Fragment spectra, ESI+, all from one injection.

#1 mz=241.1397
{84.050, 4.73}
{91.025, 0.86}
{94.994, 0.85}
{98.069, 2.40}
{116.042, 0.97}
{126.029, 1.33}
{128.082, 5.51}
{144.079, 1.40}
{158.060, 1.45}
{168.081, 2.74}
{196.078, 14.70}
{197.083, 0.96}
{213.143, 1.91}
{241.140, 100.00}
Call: Small ions: 128.082 C5H10N3O+. No confident formula. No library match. Elutes at 0.4 min.

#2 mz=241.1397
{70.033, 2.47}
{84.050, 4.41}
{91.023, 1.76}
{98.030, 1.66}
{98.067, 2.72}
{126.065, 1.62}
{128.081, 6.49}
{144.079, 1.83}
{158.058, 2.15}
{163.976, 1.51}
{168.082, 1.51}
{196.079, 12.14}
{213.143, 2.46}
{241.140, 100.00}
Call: Losses from the precursor: CO to 213.143. Small ions: 128.081 C5H10N3O+. No confident formula. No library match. Elutes at 0.5 min.

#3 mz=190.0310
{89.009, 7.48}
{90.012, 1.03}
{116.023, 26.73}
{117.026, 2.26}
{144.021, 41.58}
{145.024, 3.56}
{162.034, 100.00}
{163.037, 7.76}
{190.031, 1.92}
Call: Probably not a sample metabolite as such: calcium adduct ion, CaC6H13NOCl+. Elutes at 1.4 min.

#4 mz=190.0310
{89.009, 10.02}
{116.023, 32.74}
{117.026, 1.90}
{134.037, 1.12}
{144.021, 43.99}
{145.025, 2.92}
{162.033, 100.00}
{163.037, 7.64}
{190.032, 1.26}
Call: Probably not a sample metabolite as such: calcium adduct ion, CaC6H13NOCl+. Elutes at 1.4 min.

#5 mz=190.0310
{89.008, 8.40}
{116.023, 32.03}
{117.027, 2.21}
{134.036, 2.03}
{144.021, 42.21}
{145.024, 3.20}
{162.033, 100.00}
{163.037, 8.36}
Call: Probably not a sample metabolite as such: calcium adduct ion, CaC6H13NOCl+. Elutes at 1.4 min.

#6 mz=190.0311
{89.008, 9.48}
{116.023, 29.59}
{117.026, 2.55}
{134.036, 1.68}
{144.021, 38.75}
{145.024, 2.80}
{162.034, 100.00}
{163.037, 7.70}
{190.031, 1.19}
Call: Probably not a sample metabolite as such: calcium adduct ion, CaC6H13NOCl+. Elutes at 1.5 min.

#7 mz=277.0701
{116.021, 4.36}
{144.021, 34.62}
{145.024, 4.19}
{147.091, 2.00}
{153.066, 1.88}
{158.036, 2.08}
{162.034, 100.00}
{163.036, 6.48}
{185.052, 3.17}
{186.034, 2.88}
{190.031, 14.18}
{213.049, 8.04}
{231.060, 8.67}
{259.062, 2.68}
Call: Candidate ion formulas, none certain: C13H10N4NaO2+ (score 0.08, explains 51%). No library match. Elutes at 2.2 min.

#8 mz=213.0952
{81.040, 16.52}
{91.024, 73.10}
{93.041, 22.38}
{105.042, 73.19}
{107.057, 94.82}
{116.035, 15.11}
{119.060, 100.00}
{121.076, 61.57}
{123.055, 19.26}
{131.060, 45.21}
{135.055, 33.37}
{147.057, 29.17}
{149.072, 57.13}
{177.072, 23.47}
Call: No confident formula. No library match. Elutes at 2.3 min.

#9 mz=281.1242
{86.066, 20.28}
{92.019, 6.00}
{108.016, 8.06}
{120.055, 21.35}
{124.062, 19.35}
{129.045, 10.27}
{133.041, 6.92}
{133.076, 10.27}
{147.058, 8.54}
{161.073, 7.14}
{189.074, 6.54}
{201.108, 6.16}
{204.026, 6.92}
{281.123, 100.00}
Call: Small ions: 133.076 C8H9N2+, 129.045 C8H5N2+, 120.055 C6H6N3+. No confident formula. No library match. Elutes at 2.7 min.

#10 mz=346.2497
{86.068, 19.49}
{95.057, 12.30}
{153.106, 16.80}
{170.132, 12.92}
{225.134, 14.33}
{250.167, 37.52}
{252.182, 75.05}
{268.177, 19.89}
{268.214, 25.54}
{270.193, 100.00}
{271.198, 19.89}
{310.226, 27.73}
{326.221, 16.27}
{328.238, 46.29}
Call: Losses from the precursor: H2O to 328.238. No confident formula. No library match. Elutes at 2.9 min.

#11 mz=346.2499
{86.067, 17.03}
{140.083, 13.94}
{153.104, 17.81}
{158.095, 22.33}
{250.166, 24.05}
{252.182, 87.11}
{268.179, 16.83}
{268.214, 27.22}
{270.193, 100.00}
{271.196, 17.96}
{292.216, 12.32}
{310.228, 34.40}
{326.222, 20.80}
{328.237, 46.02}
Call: Losses from the precursor: 2 H2O to 310.228. No confident formula. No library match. Elutes at 2.9 min.

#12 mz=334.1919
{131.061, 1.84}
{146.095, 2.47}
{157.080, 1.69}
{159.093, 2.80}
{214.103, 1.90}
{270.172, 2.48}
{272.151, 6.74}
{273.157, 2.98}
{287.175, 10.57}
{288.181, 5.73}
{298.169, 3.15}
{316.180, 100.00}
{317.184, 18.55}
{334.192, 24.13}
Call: Losses from the precursor: H2O to 316.180. Candidate ion formulas, none certain: C21H24N3O+ (score 0.86, explains 32%). If right, neutral C21H23N3O, [M+H]+. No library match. Elutes at 2.9 min.

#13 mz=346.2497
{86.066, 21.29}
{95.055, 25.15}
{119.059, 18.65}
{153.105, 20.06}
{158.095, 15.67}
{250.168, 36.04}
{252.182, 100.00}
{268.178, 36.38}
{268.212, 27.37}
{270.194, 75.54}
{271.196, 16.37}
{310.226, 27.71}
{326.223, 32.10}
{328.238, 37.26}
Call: Losses from the precursor: H2O to 328.238. No confident formula. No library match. Elutes at 2.9 min.

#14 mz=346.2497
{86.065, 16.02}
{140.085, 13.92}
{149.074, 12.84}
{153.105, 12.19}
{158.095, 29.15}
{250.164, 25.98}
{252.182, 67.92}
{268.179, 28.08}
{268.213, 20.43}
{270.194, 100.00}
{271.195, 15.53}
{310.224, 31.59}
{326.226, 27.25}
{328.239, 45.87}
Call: Losses from the precursor: H2O to 328.239. No confident formula. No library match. Elutes at 3.0 min.

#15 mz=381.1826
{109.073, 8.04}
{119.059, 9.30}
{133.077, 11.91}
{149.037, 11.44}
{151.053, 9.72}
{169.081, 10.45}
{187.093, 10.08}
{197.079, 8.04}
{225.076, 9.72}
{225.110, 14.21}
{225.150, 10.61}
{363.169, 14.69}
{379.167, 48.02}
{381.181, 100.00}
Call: Ion formula probably C22H25N2O4+. This scan alone may not settle the call. Elutes at 3.0 min.

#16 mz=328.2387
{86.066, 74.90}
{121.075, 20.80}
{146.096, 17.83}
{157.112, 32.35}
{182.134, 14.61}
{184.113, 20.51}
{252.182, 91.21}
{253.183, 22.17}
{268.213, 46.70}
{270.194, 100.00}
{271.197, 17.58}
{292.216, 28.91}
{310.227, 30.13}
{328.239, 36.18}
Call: Losses from the precursor: H2O to 310.227, 2 H2O to 292.216. No confident formula. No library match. Elutes at 3.2 min.

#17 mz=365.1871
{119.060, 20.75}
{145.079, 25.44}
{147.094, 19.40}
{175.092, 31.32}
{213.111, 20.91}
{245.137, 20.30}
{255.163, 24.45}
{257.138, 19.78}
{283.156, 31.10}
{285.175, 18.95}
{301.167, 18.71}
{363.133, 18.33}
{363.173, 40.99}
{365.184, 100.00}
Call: Ion formula C22H25N2O3+; adduct and structure open. This scan alone may not settle the call. Elutes at 3.2 min.

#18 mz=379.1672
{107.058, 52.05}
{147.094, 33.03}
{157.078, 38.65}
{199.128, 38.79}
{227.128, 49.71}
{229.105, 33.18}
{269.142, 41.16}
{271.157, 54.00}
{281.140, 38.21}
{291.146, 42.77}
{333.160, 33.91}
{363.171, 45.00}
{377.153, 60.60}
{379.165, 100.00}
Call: Ion formula probably C19H24FN2O5+. Another ion of the same compound would help confirm this. Elutes at 3.2 min.

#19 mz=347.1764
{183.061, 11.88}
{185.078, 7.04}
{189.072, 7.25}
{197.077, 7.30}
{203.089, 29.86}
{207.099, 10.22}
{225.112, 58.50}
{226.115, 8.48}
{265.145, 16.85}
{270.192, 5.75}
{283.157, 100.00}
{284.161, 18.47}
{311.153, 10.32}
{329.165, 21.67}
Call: Ion formula probably C22H23N2O2+. Another ion of the same compound would help confirm this. Elutes at 3.2 min.

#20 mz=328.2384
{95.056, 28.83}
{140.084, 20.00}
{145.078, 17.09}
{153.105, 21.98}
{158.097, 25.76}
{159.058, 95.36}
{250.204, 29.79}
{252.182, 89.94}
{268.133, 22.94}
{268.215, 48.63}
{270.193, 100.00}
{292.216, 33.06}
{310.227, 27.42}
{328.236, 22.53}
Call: Losses from the precursor: H2O to 310.227, 2 H2O to 292.216. Small ions: 158.097 C11H12N+. No confident formula. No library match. Elutes at 3.2 min.

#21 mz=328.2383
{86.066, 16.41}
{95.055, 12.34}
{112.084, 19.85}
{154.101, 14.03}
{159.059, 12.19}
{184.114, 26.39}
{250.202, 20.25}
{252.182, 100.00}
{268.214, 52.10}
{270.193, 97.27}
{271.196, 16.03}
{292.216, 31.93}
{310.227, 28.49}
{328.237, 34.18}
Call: Losses from the precursor: H2O to 310.227, 2 H2O to 292.216. No confident formula. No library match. Elutes at 3.2 min.

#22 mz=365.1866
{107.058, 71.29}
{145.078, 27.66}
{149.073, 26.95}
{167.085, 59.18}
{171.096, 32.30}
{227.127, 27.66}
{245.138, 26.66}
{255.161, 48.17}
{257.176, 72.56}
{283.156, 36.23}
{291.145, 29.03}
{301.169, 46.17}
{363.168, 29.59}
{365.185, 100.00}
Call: Ion C22H25N2O3+, likely [M+H]+ of C22H24N2O3; structure open. Elutes at 3.2 min.

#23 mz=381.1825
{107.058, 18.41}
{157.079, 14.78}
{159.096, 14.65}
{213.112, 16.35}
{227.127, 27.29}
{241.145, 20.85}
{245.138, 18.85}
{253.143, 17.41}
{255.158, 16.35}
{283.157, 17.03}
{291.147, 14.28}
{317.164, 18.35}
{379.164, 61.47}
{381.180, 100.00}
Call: Ion formula probably C22H25N2O4+. This scan alone may not settle the call. Elutes at 3.2 min.

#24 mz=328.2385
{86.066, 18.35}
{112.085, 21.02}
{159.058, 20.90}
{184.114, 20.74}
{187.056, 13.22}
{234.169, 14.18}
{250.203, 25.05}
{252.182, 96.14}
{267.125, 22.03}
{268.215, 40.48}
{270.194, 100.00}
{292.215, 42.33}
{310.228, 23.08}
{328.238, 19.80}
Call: Losses from the precursor: H2O to 310.228. No confident formula. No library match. Elutes at 3.2 min.

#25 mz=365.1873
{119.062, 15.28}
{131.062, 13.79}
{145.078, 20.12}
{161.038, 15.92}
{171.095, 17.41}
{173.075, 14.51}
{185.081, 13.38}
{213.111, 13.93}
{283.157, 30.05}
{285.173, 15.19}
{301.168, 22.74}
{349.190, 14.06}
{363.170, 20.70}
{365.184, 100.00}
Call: Ion formula probably C22H25N2O3+. This scan alone may not settle the call. Elutes at 3.3 min.

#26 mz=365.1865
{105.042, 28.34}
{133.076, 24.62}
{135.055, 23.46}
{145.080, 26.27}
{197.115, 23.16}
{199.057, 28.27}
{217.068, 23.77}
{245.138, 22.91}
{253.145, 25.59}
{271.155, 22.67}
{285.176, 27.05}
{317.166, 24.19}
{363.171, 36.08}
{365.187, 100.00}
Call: Ion formula probably C22H25N2O3+. Elutes at 3.3 min.

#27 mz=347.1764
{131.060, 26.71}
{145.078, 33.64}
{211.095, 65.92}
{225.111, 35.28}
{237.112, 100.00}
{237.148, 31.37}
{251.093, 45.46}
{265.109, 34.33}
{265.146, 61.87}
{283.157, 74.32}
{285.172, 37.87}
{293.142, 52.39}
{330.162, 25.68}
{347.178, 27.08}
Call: Ion formula probably C22H23N2O2+. Another ion of the same compound would help confirm this. Some main peaks are unassigned, so the spectrum may be mixed. Elutes at 3.3 min.

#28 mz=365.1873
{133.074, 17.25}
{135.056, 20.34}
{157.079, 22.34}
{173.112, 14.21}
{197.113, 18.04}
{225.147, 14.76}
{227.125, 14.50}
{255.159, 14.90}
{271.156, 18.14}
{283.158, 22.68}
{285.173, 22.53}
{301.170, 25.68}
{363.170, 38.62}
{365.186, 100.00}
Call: Ion formula probably C22H25N2O3+. This scan alone may not settle the call. Elutes at 3.4 min.

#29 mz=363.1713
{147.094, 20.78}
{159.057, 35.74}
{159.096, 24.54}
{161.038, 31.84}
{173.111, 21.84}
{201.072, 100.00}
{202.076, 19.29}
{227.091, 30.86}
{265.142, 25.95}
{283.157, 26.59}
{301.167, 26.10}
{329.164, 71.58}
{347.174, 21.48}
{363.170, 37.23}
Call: Ion formula probably C22H23N2O3+. This scan alone may not settle the call. Some main peaks are unassigned, so the spectrum may be mixed. Elutes at 3.6 min.

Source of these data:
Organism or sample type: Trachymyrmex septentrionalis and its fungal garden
Acquired on: impact HD
Material: fungus garden
Extract: dichloromethane:methanol 2:1
Chamber: top
Latitude and longitude as deposited: 39.71 N, 74.66 W
Project: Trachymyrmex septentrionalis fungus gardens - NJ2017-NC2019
